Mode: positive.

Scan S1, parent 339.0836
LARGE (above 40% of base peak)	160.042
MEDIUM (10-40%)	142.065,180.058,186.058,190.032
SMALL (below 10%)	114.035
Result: C15H19N2O3S2+; most likely C15H18N2O3S2 as [M+H]+. No structure assigned. Likely class: Carboxylic acids and derivatives. This scan alone may not settle the call. (p = 0.93). Elutes at 22.6 min.
Chance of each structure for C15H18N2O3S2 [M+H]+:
- Pyochelin Methyl Ester, COC(=O)C1CSC(C2CSC(c3ccccc3O)=N2)N1C (30%)
- Thiazostatin B, CN1C(C2CSC(c3ccccc3O)=N2)SCC1(C)C(=O)O (20%)
- none of these (50%)
Peaks:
- 142.065 C10H8N+
- 160.042 C6H10NO2S+
- 186.058 C8H12NO2S+
- 190.032 C10H8NOS+

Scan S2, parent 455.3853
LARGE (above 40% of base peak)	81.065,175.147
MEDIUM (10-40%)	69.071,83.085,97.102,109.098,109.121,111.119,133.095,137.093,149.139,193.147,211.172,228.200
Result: Fragments with one fitting formula: 149.139 C5H17N4O+, 133.095 C5H13N2O2+, 97.102 C7H13+, 83.085 C6H11+, 69.071 C5H9+. Elutes at 21.9 min.

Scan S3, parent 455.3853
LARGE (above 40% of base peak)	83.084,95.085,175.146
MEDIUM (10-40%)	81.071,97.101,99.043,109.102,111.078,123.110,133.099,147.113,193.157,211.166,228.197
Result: Tentative composition C26H51N2O4+. (p = 0.61). Elutes at 22.5 min.
Peaks:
- 81.071 C6H9+
- 83.084 C6H11+
- 95.085 C7H11+
- 97.101 C7H13+
- 99.043 C5H7O2+
- 109.102 C8H13+
- 133.099 C10H13+
- 147.113 C6H15N2O2+
- 175.146 C13H19+
- 193.157 C13H21O+
- 228.197 C13H26NO2+

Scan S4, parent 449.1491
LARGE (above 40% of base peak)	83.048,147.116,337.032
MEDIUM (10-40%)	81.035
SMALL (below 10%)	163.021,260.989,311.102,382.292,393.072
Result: Candidate ion formulas, none certain: C20H25N4O6S+, score 0.14. Elutes at 22.5 min.

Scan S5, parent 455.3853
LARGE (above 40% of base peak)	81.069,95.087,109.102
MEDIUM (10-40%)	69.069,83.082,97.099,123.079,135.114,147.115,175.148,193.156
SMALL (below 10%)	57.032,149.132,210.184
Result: Candidate ion formulas, none certain: C26H51N2O4+, score 0.61. If right, neutral C26H50N2O4, [M+H]+. Under C26H51N2O4+: fragment formulas: 210.184 C13H24NO+, 175.148 C13H19+, 149.132 C11H17+, 147.115 C11H15+, 135.114 C5H15N2O2+, 123.079 C8H11O+, 109.102 C8H13+, 97.099 C7H13+, 95.087 C7H11+, 81.069 C6H9+, 69.069 C5H9+, 57.032 C3H5O+. Elutes at 22.1 min.

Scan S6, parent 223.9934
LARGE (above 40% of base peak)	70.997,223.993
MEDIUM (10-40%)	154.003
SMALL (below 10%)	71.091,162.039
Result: Candidate ion formulas, none certain: C3H8NNaO7P+, score 0.36. Elutes at 21.9 min.

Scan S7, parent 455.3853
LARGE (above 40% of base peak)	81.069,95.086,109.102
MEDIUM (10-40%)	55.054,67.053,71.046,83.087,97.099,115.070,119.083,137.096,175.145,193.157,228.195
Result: Candidate ion formulas, none certain: C26H51N2O4+, score 0.57. If right, neutral C26H50N2O4, [M+H]+. Under C26H51N2O4+: assigned ions: 228.195 C13H26NO2+, 193.157 C13H21O+, 175.145 C8H19N2O2+, 137.096 C9H13O+, 119.083 C4H11N2O2+, 109.102 C8H13+, 95.086 C7H11+, 83.087 C6H11+, 81.069 C6H9+, 67.053 C5H7+, 55.054 C4H7+. Elutes at 22.3 min.

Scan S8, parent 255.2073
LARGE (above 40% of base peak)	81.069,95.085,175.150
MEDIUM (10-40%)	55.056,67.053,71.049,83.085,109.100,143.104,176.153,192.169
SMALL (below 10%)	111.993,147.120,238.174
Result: Tentative composition C14H27N2O2+. (p = 0.90). Elutes at 21.7 min.
Peaks:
- 55.056 C4H7+
- 67.053 C5H7+
- 71.049 C4H7O+
- 81.069 C6H9+
- 83.085 C6H11+
- 95.085 C7H11+
- 109.100 C8H13+
- 175.150 C13H19+ (loss of CH8N2O2)

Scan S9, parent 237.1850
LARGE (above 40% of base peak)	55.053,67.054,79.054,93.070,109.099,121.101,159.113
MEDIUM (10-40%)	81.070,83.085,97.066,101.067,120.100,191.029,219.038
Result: C15H25O2+; most likely C15H24O2 as [M+H]+. No structure assigned. (p = 0.87). Elutes at 21.7 min.
Chance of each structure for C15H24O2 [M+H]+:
- Epilubimin, C=C(C)C1CCC2(C1)C(C)CC(O)CC2C=O (22%)
- 4-[2-(4-oxocyclohexyl)propan-2-yl]cyclohexan-1-one, CC(C)(C1CCC(=O)CC1)C1CCC(=O)CC1 (9%)
- none of these (69%)
Peaks:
- 55.053 C4H7+
- 67.054 C5H7+
- 79.054 C6H7+
- 81.070 C6H9+
- 83.085 C6H11+
- 93.070 C7H9+
- 97.066 C6H9O+
- 121.101 C9H13+

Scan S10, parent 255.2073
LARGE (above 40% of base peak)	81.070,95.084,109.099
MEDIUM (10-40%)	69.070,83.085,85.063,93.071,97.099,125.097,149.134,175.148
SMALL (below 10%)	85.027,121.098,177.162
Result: Tentative composition C14H27N2O2+. This scan alone may not settle the call. (p = 0.88). Elutes at 21.7 min.
Peaks:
- 69.070 C5H9+
- 81.070 C6H9+
- 83.085 C6H11+
- 85.027 C4H5O2+
- 85.063 C5H9O+
- 93.071 C7H9+
- 95.084 C7H11+
- 97.099 C7H13+
- 121.098 C4H13N2O2+
- 125.097 C8H13O+
- 149.134 C11H17+
- 175.148 C13H19+ (loss of CH8N2O2)
- 177.162 C13H21+ (loss of CH6N2O2)

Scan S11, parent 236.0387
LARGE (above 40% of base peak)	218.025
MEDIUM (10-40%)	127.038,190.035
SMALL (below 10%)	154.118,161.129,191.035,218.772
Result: Candidate ion formulas, none certain: C11H10NO3S+, score 0.50; C5H11NNaO8+, score 0.08. Elutes at 21.9 min.

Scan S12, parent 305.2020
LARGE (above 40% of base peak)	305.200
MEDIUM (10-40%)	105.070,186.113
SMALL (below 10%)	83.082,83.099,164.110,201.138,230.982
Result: Tentative composition C21H25N2+. (p = 0.73). Elutes at 21.8 min.
Chance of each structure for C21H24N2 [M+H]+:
- Maritupirdine, Cc1ccc2c(c1)c1c(n2CCc2ccccc2)CCN(C)C1 (21%)
- none of these (79%)
Peaks:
- 105.070 C8H9+
- 201.138 C13H17N2+
- 305.200 C21H25N2+ precursor

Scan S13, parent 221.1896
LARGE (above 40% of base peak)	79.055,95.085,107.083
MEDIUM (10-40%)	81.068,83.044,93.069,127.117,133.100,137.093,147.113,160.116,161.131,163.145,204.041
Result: Composition C15H25O+; not identified further. Some main peaks are unassigned, so the spectrum may be mixed. Elutes at 21.6 min.

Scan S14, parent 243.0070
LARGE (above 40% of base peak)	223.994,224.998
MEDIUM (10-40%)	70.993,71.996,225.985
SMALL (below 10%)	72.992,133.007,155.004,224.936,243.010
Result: Mass differences fit H2O to 224.998. Fragments with one fitting formula: 72.992 C2HO3+. Elutes at 21.8 min.

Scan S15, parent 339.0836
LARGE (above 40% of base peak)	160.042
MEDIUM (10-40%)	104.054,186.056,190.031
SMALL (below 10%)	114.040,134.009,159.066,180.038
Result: Candidate ion formulas, none certain: C15H19N2O3S2+, score 0.51. If right, neutral C15H18N2O3S2, [M+H]+. Under C15H19N2O3S2+: peaks explained: 190.031 C10H8NOS+, 160.042 C6H10NO2S+, 134.009 C4H8NS2+, 104.054 C4H10NS+. Elutes at 21.9 min.

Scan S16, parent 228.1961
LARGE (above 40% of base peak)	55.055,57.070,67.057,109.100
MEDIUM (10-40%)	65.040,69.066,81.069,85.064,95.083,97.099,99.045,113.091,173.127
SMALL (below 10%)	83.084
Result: Composition C13H26NO2+; not identified further. (p = 1.00). Elutes at 21.7 min.
Peaks:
- 55.055 C4H7+
- 57.070 C4H9+
- 65.040 C5H5+
- 81.069 C6H9+
- 83.084 C6H11+
- 85.064 C5H9O+
- 97.099 C7H13+
- 99.045 C5H7O2+
- 109.100 C8H13+

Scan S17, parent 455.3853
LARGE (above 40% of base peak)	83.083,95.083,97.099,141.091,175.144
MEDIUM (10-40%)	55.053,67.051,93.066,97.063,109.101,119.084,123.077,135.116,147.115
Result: Fragments with one fitting formula: 97.099 C7H13+, 55.053 C4H7+. Elutes at 22.1 min.

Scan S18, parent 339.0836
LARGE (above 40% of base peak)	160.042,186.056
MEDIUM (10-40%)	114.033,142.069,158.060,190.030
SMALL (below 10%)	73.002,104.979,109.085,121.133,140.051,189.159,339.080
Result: C15H19N2O3S2+; most likely C15H18N2O3S2 as [M+H]+. No structure assigned. Likely class: Carboxylic acids and derivatives. This scan alone may not settle the call. (p = 0.92). Elutes at 22.3 min.
Chance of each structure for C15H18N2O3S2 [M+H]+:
- Pyochelin Methyl Ester, COC(=O)C1CSC(C2CSC(c3ccccc3O)=N2)N1C (30%)
- Thiazostatin B, CN1C(C2CSC(c3ccccc3O)=N2)SCC1(C)C(=O)O (20%)
- none of these (50%)
Peaks:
- 140.051 C7H10NS+
- 142.069 C7H12NS+
- 158.060 C10H8NO+
- 160.042 C6H10NO2S+
- 190.030 C10H8NOS+
- 339.080 C15H19N2O3S2+ precursor

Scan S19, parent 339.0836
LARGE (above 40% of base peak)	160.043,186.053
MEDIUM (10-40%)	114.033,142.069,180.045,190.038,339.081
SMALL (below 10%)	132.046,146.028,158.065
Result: C15H19N2O3S2+; most likely C15H18N2O3S2 as [M+H]+. No structure assigned. Likely class: Carboxylic acids and derivatives. (p = 0.95). Elutes at 22.1 min.
Chance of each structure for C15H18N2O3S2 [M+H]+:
- Pyochelin Methyl Ester, COC(=O)C1CSC(C2CSC(c3ccccc3O)=N2)N1C (30%)
- Thiazostatin B, CN1C(C2CSC(c3ccccc3O)=N2)SCC1(C)C(=O)O (22%)
- none of these (48%)
Peaks:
- 132.046 C5H10NOS+
- 142.069 C7H12NS+
- 146.028 C5H8NO2S+
- 158.065 C7H12NOS+
- 160.043 C6H10NO2S+
- 186.053 C11H8NO2+
- 339.081 C15H19N2O3S2+ precursor

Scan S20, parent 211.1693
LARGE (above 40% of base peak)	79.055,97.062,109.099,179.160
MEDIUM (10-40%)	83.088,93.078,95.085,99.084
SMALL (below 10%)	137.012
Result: Composition C13H23O2+; not identified further. Some main peaks are unassigned, so the spectrum may be mixed. Elutes at 21.9 min.

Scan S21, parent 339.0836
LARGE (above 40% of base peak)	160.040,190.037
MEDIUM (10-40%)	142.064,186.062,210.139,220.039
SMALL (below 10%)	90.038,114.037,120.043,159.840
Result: C15H19N2O3S2+; most likely C15H18N2O3S2 as [M+H]+. No structure assigned. Likely class: Carboxylic acids and derivatives. This scan alone may not settle the call. (p = 0.93). Elutes at 22.1 min.
Chance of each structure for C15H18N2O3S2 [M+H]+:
- Pyochelin Methyl Ester, COC(=O)C1CSC(C2CSC(c3ccccc3O)=N2)N1C (30%)
- Thiazostatin B, CN1C(C2CSC(c3ccccc3O)=N2)SCC1(C)C(=O)O (20%)
- none of these (50%)
Peaks:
- 90.038 C3H8NS+
- 114.037 C5H8NS+
- 120.043 C7H6NO+
- 142.064 C10H8N+
- 160.040 C9H6NO2+

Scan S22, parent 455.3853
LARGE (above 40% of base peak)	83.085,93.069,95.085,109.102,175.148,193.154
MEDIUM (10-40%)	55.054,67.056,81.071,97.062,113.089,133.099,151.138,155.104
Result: Fragments with one fitting formula: 109.102 C8H13+, 83.085 C6H11+, 81.071 C6H9+, 67.056 C5H7+, 55.054 C4H7+. Elutes at 22.5 min.

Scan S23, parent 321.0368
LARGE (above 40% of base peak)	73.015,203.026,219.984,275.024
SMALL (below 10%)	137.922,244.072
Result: Composition C14H13N2O3S2+; not identified further. Likely class: Carboxylic acids and derivatives. Possibly formed in the source. (p = 1.00). Elutes at 22.5 min.
Peaks:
- 203.026 C10H7N2OS+

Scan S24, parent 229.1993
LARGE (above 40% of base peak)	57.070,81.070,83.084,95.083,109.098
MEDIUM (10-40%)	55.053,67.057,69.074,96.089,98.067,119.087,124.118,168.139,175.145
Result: Composition C13H26NO2+; not identified further. The selected precursor is its M+1 isotope peak. Elutes at 22.1 min.

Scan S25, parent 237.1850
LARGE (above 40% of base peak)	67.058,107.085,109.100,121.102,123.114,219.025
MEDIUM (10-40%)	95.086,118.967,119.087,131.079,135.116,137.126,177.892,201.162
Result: C15H25O2+; most likely C15H24O2 as [M+H]+. No structure assigned. Some main peaks are unassigned, so the spectrum may be mixed. Elutes at 21.8 min.

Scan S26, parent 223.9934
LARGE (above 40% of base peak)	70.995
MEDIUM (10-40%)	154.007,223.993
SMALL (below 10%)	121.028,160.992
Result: Tentative composition C10H7ClNOS+. (p = 0.54). Elutes at 21.9 min.
Peaks:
- 70.995 C3H3S+
- 223.993 C10H7ClNOS+ precursor

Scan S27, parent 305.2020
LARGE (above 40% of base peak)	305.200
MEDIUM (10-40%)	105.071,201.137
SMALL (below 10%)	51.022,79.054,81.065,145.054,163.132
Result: C21H25N2+; most likely C21H24N2 as [M+H]+. No structure assigned. (p = 0.83). Elutes at 22.0 min.
Chance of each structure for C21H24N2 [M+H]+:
- Maritupirdine, Cc1ccc2c(c1)c1c(n2CCc2ccccc2)CCN(C)C1 (19%)
- none of these (81%)
Peaks:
- 51.022 C4H3+
- 79.054 C6H7+
- 105.071 C8H9+
- 201.137 C13H17N2+
- 305.200 C21H25N2+ precursor

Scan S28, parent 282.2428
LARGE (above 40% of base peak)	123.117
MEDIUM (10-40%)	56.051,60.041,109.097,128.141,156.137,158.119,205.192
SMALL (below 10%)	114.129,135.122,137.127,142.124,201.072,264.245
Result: Tentative composition C17H32NO2+. (p = 0.73). Elutes at 21.6 min.
Peaks:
- 56.051 C3H6N+
- 114.129 C7H16N+
- 123.117 C9H15+
- 142.124 C8H16NO+
- 156.137 C9H18NO+

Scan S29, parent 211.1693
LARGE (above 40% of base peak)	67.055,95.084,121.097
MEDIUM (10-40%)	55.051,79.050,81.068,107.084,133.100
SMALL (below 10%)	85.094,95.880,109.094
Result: C13H23O2+; most likely C13H22O2 as [M+H]+. No structure assigned. This scan alone may not settle the call. (p = 0.81). Elutes at 22.7 min.
Chance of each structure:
- Neryl propionate, CCC(=O)OCC=C(C)CCC=C(C)C as [M+H]+ (14%)
- 1,5-Dimethyl-1-vinylhex-4-enyl propionate, C=CC(C)(CCC=C(C)C)OC(=O)CC as [M+H]+ (5%)
- 7-oxotridecanoic acid, CCCCCCC(=O)CCCCCC(=O)O as [M+H-H2O]+ (5%)
- none of these (76%)
Peaks:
- 67.055 C5H7+
- 95.084 C7H11+
- 107.084 C8H11+
- 133.100 C10H13+ (loss of C3H10O2)

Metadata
Source: Streptomyces sp.
Acquired on: 6530A Q-TOF LC/MS
Preparation in this study: Bacterial extracts at 300 ng/uL, 2 uL injection, reverse phase C18 LC, positive electrospray ionization on an Agilent 6530A Q-TOF.
This injection: latitude and longitude as deposited: 18.06 N, 89.48 W
Data set: Mexican Actinobacterial Isolates
MassIVE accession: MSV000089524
